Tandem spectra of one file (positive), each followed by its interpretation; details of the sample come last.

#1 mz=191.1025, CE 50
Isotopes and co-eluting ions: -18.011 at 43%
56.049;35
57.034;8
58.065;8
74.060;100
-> [M+H]+ of C7H14N2O4; a weak lead is H-thr-ala-oh, CC(NC(=O)C(N)C(C)O)C(=O)O or something close to it. Likely class: Carboxylic acids and derivatives. A better scan would help confirm this. (p = 0.59). It comes off at 615 s.
Possible structures for C7H14N2O4 [M+H]+ (probability): H-thr-ala-oh, CC(NC(=O)C(N)C(C)O)C(=O)O 59% | not listed 41%
Assigned peaks: 56.049 C3H6N+ | 57.034 C3H5O+ | 58.065 C3H8N+ | 74.060 C3H8NO+

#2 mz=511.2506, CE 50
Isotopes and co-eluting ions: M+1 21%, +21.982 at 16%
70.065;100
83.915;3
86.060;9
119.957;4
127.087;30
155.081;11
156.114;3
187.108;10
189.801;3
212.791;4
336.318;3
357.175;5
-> [M+H]+ of C22H34N6O8; a weak lead is CC(NC(=O)C1CCCN1C(=O)CNC(=O)C1CC(O)CN1C(=O)C1CCCN1C(=O)CN)C(=O)O or something close to it. Likely class: Polypeptides. (p = 0.53). It comes off at 617 s.
Possible structures for C22H34N6O8 [M+H]+ (probability): CC(NC(=O)C1CCCN1C(=O)CNC(=O)C1CC(O)CN1C(=O)C1CCCN1C(=O)CN)C(=O)O 53% | not listed 47%
Assigned peaks: 70.065 C4H8N+ | 86.060 C4H8NO+ | 127.087 C6H11N2O+ | 155.081 C7H11N2O2+ | 187.108 C8H15N2O3+

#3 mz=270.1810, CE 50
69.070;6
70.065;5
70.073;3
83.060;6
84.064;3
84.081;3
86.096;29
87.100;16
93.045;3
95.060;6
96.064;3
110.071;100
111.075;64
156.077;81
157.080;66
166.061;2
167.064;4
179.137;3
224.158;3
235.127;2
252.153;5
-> Composition C13H24N3O3+; not identified further. Likely class: Carboxylic acids and derivatives. A better scan would help confirm this. (p = 0.92) The spectrum may be mixed. It comes off at 616 s.
Assigned peaks: 69.070 C5H9+ | 70.065 C4H8N+ | 83.060 C4H7N2+ | 86.096 C5H12N+ | 95.060 C5H7N2+ | 110.071 C5H8N3+ | 156.077 C6H10N3O2+

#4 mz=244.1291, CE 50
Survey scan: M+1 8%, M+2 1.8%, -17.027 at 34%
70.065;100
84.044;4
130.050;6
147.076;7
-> [M+H]+ of C10H17N3O4; probably Pro-Gln, NC(=O)CCC(NC(=O)C1CCCN1)C(=O)O or a near isomer. (p = 0.82). It comes off at 617 s.
Possible structures for C10H17N3O4 [M+H]+ (probability): Pro-Gln, NC(=O)CCC(NC(=O)C1CCCN1)C(=O)O 82% | not listed 18%
Assigned peaks: 70.065 C4H8N+ | 84.044 C4H6NO+ | 130.050 C5H8NO3+ | 147.076 C5H11N2O3+ loss of C5H7NO

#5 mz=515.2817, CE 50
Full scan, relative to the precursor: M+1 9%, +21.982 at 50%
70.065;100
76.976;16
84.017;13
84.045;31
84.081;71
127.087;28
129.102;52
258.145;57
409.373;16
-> The ion at 258.145 would be the monomer if this is a proton-bound dimer. Fragments with one fitting formula: 129.102 C6H13N2O+, 127.087 C6H11N2O+, 84.081 C5H10N+, 84.045 C4H6NO+, 70.065 C4H8N+. Ranked ion formulas (unconfirmed): C22H39N6O8+, score 0.17. It comes off at 618 s.

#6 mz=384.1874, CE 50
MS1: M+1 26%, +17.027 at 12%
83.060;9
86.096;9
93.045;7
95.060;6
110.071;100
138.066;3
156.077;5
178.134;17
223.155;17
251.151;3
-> [M+H]+ of C16H25N5O6; a weak lead is CC(C)CC(NC(=O)C(N)Cc1cnc[nH]1)C(=O)NC(CC(=O)O)C(=O)O or something close to it. Likely class: Polypeptides. (p = 0.52). It comes off at 618 s.
Possible structures for C16H25N5O6 [M+H]+ (probability): CC(C)CC(NC(=O)C(N)Cc1cnc[nH]1)C(=O)NC(CC(=O)O)C(=O)O 11% | CCC(C)C(NC(=O)C(N)Cc1cnc[nH]1)C(=O)NC(CC(=O)O)C(=O)O 6% | not listed 83%
Assigned peaks: 83.060 C4H7N2+ | 86.096 C5H12N+ | 93.045 C5H5N2+ | 95.060 C5H7N2+ | 110.071 C5H8N3+ | 156.077 C6H10N3O2+ | 178.134 C10H16N3+ | 223.155 C11H19N4O+

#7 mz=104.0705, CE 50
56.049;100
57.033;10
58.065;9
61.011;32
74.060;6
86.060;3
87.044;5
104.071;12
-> C4H10NO2+; most likely C4H9NO2 as [M+H]+. No structure assigned. (p = 0.86). It comes off at 616 s.
Possible structures for C4H9NO2 [M+H]+ (probability): (3-aminooxetan-3-yl)methanol, NC1(CO)COC1 11% | not listed 89%
Assigned peaks: 56.049 C3H6N+ loss of CH4O2 | 57.033 C3H5O+ loss of CH5NO | 58.065 C3H8N+ loss of CH2O2 | 74.060 C3H8NO+ loss of CH2O | 87.044 C4H7O2+ loss of NH3 | 104.071 C4H10NO2+ precursor

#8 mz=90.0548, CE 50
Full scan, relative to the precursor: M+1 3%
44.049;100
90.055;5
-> C3H8NO2+; most likely C3H7NO2 as [M+H]+. No structure assigned. A better scan would help confirm this. (p = 0.71). It comes off at 615 s.
Possible structures for C3H7NO2 [M+H]+ (probability): Alanine, CC(N)C(=O)O 31% | Sarcosine, CNCC(=O)O 3% | beta-Alanine, NCCC(=O)O 3% | not listed 63%
Assigned peaks: 44.049 C2H6N+ loss of CH2O2 | 90.055 C3H8NO2+ precursor

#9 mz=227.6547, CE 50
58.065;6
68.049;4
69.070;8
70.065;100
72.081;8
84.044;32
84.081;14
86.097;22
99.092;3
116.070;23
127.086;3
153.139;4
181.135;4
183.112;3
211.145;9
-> No annotation. It comes off at 619 s.

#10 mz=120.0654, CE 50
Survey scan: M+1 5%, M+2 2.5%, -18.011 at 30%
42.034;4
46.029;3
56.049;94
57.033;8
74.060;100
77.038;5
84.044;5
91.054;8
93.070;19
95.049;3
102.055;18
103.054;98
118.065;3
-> Tentatively threonine, CC(O)C(N)C(=O)O (C4H9NO3, [M+H]+). Likely class: Carboxylic acids and derivatives. (p = 0.59). It comes off at 620 s.
Possible structures for C4H9NO3 [M+H]+ (probability): threonine, CC(O)C(N)C(=O)O 59% | O=C(O)CNCCO 7% | not listed 34%
Assigned peaks: 56.049 C3H6N+ loss of CH2O2 + H2O | 57.033 C3H5O+ loss of CH5NO2 | 74.060 C3H8NO+ loss of CH2O2 | 84.044 C4H6NO+ loss of 2 H2O | 102.055 C4H8NO2+ loss of H2O

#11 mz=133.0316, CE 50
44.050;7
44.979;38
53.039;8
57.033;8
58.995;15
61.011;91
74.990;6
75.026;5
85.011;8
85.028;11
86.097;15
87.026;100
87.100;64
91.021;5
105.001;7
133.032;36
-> Losses from the precursor: CH2O2 to 87.026. Fragments with one fitting formula: 85.028 C4H5O2+, 57.033 C3H5O+, 53.039 C4H5+. The spectrum may be mixed. It comes off at 617 s.

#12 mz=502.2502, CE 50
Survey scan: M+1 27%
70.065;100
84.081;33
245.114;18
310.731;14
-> Ion formula probably C21H36N5O9+. (p = 0.57). It comes off at 617 s.
Assigned peaks: 70.065 C4H8N+ | 84.081 C5H10N+ | 245.114 C10H17N2O5+

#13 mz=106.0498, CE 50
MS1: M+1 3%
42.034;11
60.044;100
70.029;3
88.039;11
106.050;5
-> Likely SERINE, NC(CO)C(=O)O (C3H7NO3, [M+H]+). Likely class: Carboxylic acids and derivatives. (p = 0.72). It comes off at 616 s.
Possible structures for C3H7NO3 [M+H]+ (probability): SERINE, NC(CO)C(=O)O 72% | not listed 28%
Assigned peaks: 42.034 C2H4N+ loss of CH2O2 + H2O | 60.044 C2H6NO+ loss of CH2O2 | 88.039 C3H6NO2+ loss of H2O | 106.050 C3H8NO3+ precursor

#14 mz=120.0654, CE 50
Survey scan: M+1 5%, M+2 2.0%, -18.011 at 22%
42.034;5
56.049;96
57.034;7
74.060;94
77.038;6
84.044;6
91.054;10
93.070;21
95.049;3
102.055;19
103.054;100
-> Composition C4H10NO3+; not identified further. Likely class: Carboxylic acids and derivatives. (p = 1.00). It comes off at 615 s.
Assigned peaks: 42.034 C2H4N+ loss of C2H6O3 | 56.049 C3H6N+ loss of CH2O2 + H2O | 57.034 C3H5O+ loss of CH5NO2 | 74.060 C3H8NO+ loss of CH2O2 | 84.044 C4H6NO+ loss of 2 H2O | 102.055 C4H8NO2+ loss of H2O

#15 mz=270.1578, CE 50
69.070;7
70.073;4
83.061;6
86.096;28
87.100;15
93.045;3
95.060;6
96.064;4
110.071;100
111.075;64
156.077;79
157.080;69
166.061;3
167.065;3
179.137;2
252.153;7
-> Fragments with one fitting formula: 156.077 C6H10N3O2+, 110.071 C5H8N3+, 95.060 C5H7N2+, 86.096 C5H12N+, 83.061 C4H7N2+, 69.070 C5H9+. The spectrum may be mixed. It comes off at 620 s.

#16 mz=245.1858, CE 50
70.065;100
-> C12H25N2O3+; most likely C12H24N2O3 as [M+H]+. No structure assigned. A better scan would help confirm this. (p = 0.88) The spectrum may be mixed. It comes off at 616 s.
Assigned peaks: 70.065 C4H8N+

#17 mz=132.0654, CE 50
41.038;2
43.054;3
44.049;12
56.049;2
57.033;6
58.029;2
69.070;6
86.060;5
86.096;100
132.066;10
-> Composition C5H10NO3+; not identified further. Some main peaks are unassigned, so the spectrum may be mixed. The spectrum may be mixed. It comes off at 619 s.

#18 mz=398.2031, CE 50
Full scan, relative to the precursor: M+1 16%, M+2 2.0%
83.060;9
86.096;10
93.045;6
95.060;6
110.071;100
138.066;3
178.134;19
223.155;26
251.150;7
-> [M+H]+ of C17H27N5O6; a weak lead is CCC(C)C(NC(=O)C(N)Cc1cnc[nH]1)C(=O)NC(CCC(=O)O)C(=O)O or something close to it. Likely class: Polypeptides. (p = 0.52). It comes off at 618 s.
Possible structures for C17H27N5O6 [M+H]+ (probability): CCC(C)C(NC(=O)C(N)Cc1cnc[nH]1)C(=O)NC(CCC(=O)O)C(=O)O 40% | CC(C)CC(NC(=O)C(N)Cc1cnc[nH]1)C(=O)NC(CCC(=O)O)C(=O)O 8% | not listed 52%
Assigned peaks: 83.060 C4H7N2+ | 86.096 C5H12N+ | 93.045 C5H5N2+ | 95.060 C5H7N2+ | 110.071 C5H8N3+ | 178.134 C10H16N3+ | 223.155 C11H19N4O+ | 251.150 C12H19N4O2+

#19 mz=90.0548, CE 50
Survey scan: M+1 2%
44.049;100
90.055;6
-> C3H8NO2+; most likely C3H7NO2 as [M+H]+. No structure assigned. Likely class: Carboxylic acids and derivatives. A better scan would help confirm this. (p = 0.92). It comes off at 620 s.
Possible structures for C3H7NO2 [M+H]+ (probability): Alanine, CC(N)C(=O)O 46% | Sarcosine, CNCC(=O)O 12% | not listed 42%
Assigned peaks: 44.049 C2H6N+ loss of CH2O2 | 90.055 C3H8NO2+ precursor

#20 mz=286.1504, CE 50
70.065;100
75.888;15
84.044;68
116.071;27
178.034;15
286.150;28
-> C11H20N5O4+; most likely C11H19N5O4 as [M+H]+. No structure assigned. Likely class: Carboxylic acids and derivatives. (p = 0.77). It comes off at 616 s.
Assigned peaks: 70.065 C4H8N+ | 84.044 C4H6NO+ | 116.071 C5H10NO2+ | 286.150 C11H20N5O4+ precursor

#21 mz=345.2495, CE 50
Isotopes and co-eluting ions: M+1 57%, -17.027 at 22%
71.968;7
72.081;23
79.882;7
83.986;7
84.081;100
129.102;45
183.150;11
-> Fragments with one fitting formula: 129.102 C6H13N2O+, 84.081 C5H10N+, 72.081 C4H10N+. It comes off at 618 s.

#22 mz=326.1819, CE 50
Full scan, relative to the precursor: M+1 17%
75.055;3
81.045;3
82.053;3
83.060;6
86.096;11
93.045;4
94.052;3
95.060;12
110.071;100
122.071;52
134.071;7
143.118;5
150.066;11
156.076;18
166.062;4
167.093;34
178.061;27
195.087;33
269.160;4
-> [M+H]+ of C14H23N5O4; a weak lead is CCC(C)C(NC(=O)C(Cc1cnc[nH]1)NC(=O)CN)C(=O)O or something close to it. Likely class: Polypeptides. (p = 0.51). It comes off at 619 s.
Possible structures for C14H23N5O4 [M+H]+ (probability): CC(C)CC(NC(=O)C(Cc1cnc[nH]1)NC(=O)CN)C(=O)O 11% | CCC(C)C(NC(=O)C(Cc1cnc[nH]1)NC(=O)CN)C(=O)O 7% | not listed 82%
Assigned peaks: 83.060 C4H7N2+ | 86.096 C5H12N+ | 95.060 C5H7N2+ | 110.071 C5H8N3+ | 122.071 C6H8N3+ | 134.071 C7H8N3+ | 143.118 C7H15N2O+ | 150.066 C7H8N3O+ | 156.076 C6H10N3O2+ | 167.093 C7H11N4O+ | 178.061 C8H8N3O2+ | 195.087 C8H11N4O2+ | 269.160 C12H21N4O3+ loss of C2H3NO

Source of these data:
Instrument: Thermo Orbitrap Exploris 240
Run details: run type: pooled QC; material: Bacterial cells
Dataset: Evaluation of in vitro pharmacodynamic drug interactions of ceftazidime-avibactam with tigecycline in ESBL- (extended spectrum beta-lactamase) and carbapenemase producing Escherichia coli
